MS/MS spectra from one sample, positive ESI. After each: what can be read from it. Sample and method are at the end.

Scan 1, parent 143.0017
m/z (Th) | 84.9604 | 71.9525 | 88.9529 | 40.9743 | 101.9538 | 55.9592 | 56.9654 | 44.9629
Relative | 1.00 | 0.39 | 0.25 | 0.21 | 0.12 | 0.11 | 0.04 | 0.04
Reads as inorganic or metal-containing ion. (p = 0.80). tR 36 s.

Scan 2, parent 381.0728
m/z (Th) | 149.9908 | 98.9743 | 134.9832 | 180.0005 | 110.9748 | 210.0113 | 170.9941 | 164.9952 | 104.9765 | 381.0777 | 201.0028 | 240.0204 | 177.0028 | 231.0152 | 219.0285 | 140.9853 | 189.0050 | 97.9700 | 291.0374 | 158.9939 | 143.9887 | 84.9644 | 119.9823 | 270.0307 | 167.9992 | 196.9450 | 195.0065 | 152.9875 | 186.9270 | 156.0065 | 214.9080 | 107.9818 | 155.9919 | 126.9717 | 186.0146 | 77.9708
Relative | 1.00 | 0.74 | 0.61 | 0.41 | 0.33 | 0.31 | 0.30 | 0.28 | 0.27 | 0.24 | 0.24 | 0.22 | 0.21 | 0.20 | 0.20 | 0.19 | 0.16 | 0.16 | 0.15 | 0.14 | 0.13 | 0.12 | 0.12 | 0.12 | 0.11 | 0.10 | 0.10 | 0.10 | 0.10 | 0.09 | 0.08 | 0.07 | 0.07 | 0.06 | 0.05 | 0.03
Probably not a sample metabolite as such: calcium adduct ion, CaC9H25O11S+. (p = 0.56). tR 38 s.

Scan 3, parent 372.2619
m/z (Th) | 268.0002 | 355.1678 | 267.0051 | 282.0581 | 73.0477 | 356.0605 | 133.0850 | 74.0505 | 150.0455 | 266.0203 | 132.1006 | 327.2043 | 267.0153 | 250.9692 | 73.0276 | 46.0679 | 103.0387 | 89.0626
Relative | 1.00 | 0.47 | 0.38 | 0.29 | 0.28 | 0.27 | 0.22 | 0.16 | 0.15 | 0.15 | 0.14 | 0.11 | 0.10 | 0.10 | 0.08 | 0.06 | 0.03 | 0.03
Mass differences fit C2H7N to 327.2043. Small ions: 73.0276 C3H5O2+. No confident formula. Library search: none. tR 137 s.

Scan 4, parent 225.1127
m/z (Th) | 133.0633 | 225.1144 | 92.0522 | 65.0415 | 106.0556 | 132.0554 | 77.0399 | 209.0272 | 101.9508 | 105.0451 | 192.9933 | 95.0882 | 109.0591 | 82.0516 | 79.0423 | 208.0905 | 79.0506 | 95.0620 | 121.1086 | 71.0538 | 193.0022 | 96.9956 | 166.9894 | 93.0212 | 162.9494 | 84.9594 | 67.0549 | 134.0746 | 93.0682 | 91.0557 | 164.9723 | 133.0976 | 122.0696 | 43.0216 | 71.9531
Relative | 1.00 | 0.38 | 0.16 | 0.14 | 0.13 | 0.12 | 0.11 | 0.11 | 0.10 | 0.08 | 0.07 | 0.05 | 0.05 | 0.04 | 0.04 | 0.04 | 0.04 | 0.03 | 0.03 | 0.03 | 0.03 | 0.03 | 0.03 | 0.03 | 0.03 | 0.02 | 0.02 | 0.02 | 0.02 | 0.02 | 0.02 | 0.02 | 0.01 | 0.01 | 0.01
Ion formula probably C12H17O4+. Another ion of the same compound would help confirm this. tR 190 s.

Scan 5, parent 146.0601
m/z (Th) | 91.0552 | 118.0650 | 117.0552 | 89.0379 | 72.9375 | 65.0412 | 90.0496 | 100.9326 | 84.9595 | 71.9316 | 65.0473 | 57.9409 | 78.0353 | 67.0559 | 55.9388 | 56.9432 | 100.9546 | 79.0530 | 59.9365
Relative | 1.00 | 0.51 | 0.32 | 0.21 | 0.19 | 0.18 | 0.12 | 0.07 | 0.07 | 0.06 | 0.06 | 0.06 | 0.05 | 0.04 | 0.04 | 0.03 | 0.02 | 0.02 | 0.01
label | C7H7+ (loss of C2HNO) | C8H8N+ (loss of CO) | - | C7H5+ (loss of C2H3NO) | - | - | - | - | - | - | - | - | C5H4N+ (loss of C4H4O) | - | - | - | - | - | -
Ion formula C9H8NO+; adduct and structure open. A better scan would help confirm this. (p = 0.96). tR 196 s.

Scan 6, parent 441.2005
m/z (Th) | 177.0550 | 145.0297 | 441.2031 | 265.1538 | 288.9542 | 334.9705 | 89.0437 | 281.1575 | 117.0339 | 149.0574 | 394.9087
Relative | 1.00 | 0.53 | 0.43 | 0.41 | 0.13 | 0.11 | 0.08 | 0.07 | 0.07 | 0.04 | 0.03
label | C10H9O3+ feruloyl acylium | C9H5O2+ | precursor | C14H21N2O3+ from *NCCCCNC(=O)C=Cc1ccc(O)c(OC)c1 | - | - | - | - | C8H5O+ | - | -
Likely Diferuloyl putrescine, COc1cc(C=CC(=O)NCCCCNC(=O)C=Cc2ccc(O)c(OC)c2)ccc1O (C24H28N2O6, [M+H]+). Class: Cinnamic acids and derivatives. (p = 0.84). tR 210 s.
Candidates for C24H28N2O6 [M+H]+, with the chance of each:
- Diferuloyl putrescine, COc1cc(C=CC(=O)NCCCCNC(=O)C=Cc2ccc(O)c(OC)c2)ccc1O, p=84%
- not listed, p=16%

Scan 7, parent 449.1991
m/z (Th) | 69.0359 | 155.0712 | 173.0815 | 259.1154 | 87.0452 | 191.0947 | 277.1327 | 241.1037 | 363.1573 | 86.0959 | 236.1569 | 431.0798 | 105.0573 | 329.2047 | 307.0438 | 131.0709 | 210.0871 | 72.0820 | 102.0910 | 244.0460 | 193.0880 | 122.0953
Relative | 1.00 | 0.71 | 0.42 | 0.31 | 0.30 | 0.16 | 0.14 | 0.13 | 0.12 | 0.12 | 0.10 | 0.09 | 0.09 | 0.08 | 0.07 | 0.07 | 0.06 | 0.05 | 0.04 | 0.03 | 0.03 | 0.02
Small ions: 87.0452 C4H7O2+, 86.0959 C5H12N+, 72.0820 C4H10N+. No confident formula. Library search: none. tR 255 s.

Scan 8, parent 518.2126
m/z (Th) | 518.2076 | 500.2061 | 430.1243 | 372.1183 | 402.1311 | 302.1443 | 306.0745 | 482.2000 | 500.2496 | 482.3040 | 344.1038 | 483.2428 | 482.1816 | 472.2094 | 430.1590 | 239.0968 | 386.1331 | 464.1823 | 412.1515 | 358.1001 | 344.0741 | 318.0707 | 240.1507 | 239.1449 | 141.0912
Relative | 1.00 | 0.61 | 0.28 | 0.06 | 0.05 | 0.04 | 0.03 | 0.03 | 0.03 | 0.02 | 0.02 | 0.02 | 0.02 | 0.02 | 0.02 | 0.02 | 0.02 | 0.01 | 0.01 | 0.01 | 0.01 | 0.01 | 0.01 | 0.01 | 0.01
Mass differences fit H2O to 500.2061. Ranked ion formulas (unconfirmed): C25H32N3O9+, score 0.16. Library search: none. tR 258 s.

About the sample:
Source given for the study: unidentified soil organisms
Acquired on: TripleTOF 5600
Material: soil
Method: positive mode, TripleTOF 5600
Title: Nitrogen deposition soil samples
